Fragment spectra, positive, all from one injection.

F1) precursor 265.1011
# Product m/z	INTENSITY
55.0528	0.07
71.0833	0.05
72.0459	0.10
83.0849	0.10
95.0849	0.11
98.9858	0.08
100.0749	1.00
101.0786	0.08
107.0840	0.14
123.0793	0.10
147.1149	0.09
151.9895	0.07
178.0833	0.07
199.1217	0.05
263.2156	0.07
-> Low-mass fragments fit 95.0849 C7H11+, 83.0849 C6H11+. No confident formula. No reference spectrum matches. RT = 25.9 min

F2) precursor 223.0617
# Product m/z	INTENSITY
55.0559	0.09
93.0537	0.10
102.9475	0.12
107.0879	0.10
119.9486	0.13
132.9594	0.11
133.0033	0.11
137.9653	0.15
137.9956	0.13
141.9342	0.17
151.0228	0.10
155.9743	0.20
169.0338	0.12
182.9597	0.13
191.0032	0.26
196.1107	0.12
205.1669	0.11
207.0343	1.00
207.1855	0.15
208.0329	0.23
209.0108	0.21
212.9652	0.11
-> Low-mass fragments fit 93.0537 C3H9O3+. No confident formula. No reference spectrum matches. RT = 26.3 min

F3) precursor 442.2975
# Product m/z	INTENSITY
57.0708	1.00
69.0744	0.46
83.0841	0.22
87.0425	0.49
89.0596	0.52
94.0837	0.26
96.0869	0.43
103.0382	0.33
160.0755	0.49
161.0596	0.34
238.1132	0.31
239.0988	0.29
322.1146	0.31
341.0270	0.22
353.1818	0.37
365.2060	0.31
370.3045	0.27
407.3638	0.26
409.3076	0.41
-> Low-mass fragments fit 103.0382 C4H7O3+, 89.0596 C4H9O2+, 83.0841 C6H11+, 57.0708 C4H9+. Possible markers: 89.0596 (polyethylene glycol unit). No confident formula. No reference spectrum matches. RT = 26.6 min

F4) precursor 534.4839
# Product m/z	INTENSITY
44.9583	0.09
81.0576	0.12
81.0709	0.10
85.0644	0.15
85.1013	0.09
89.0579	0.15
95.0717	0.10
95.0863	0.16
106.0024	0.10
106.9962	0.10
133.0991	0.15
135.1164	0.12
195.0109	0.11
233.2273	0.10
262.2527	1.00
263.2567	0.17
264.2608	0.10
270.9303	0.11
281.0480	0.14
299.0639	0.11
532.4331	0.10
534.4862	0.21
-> Low-mass fragments fit 135.1164 C10H15+, 95.0863 C7H11+, 85.1013 C6H13+, 81.0709 C6H9+. No confident formula. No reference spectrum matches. RT = 25.8 min

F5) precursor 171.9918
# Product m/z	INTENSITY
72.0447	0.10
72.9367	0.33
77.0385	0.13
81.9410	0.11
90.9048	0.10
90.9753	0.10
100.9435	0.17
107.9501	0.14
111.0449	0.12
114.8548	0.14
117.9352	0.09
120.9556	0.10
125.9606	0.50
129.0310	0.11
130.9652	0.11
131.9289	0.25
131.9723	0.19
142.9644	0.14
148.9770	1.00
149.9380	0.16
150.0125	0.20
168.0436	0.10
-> No confident formula. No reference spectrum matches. RT = 27.8 min

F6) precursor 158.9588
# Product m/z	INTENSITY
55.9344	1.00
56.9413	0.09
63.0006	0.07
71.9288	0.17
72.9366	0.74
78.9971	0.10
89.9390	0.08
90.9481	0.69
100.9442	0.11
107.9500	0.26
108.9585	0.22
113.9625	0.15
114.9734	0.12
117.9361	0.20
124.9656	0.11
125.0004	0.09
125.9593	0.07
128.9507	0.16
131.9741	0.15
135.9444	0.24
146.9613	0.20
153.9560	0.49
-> Reads as inorganic or metal-containing ion. RT = 27.4 min

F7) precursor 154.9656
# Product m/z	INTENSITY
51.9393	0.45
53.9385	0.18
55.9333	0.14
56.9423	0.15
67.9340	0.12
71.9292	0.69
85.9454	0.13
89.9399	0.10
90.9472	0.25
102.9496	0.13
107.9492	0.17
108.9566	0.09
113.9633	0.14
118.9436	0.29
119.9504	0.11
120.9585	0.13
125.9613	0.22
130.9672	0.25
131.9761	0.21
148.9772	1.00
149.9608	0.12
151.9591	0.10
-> No confident formula. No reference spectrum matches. RT = 27.4 min

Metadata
Organism or sample type: Nepenthes x ventrata
MS platform: Bruker Daltonics maXis series
Sample: treatment: fed Drosophila melanogaster; time: 72 h; extract: polar (methanol buffer); material: pitcher tissue; method: diluted 1:10 injection, positive mode
Dataset: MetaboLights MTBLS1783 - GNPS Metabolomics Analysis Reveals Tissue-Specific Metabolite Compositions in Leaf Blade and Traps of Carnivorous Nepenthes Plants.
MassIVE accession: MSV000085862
